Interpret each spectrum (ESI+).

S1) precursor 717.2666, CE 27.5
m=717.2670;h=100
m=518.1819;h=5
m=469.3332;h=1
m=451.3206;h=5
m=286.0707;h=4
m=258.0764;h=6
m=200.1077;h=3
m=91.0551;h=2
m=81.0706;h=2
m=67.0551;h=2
No annotation.

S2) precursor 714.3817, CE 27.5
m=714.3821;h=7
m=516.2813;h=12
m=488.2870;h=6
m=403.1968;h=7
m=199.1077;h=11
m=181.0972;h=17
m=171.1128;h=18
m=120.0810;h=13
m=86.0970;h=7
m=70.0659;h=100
Fragment formulas: 181.0972 C9H13N2O2+, 171.1128 C8H15N2O2+, 70.0659 C4H8N+. Ion formula probably C35H52N7O9+.

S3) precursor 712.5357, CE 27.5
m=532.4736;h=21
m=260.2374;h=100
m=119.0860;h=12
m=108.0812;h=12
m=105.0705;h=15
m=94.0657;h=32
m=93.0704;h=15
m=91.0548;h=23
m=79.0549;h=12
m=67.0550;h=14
Fragments: 532.4736 C34H62NO3+, 260.2374 C18H30N+, 94.0657 C6H8N+, 91.0548 C7H7+. Tentatively the lipid HexCer 34:3;O3 (C40H73NO9, [M+H]+).

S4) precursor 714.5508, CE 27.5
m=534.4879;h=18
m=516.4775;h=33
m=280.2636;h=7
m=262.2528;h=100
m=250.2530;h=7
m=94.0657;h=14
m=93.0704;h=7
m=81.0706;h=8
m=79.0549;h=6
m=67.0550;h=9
Main product ions: 534.4879 C34H64NO3+, 516.4775 C34H62NO2+, 262.2528 C18H32N+, 94.0657 C6H8N+. Tentatively the lipid HexCer 34:2;O3 (C40H75NO9, [M+H]+).

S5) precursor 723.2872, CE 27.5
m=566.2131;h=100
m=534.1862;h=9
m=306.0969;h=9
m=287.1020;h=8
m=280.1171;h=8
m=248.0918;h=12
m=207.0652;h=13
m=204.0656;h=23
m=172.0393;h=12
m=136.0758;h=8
Small ions: 136.0758 C8H10NO+.

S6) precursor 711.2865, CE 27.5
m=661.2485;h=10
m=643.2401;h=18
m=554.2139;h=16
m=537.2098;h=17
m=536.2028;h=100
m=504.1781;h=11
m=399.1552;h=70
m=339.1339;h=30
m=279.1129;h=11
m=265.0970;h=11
Tentative formulas, best first: C35H43N4O12+ (score 0.25, explains 96%).

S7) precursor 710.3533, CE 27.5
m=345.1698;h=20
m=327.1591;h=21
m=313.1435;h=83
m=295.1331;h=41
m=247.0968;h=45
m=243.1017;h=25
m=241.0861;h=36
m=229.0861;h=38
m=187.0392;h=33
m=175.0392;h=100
Tentative formulas, best first: C39H52NO11+ (score 0.48, explains 93%).

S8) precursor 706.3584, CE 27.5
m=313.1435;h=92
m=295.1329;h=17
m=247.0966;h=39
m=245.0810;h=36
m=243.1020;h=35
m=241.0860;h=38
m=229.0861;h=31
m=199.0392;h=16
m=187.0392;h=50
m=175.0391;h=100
Tentative formulas, best first: C40H52NO10+ (score 0.49, explains 93%).

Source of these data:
Species named by the depositors: Citrus trifoliata
Instrument: Q Exactive
Data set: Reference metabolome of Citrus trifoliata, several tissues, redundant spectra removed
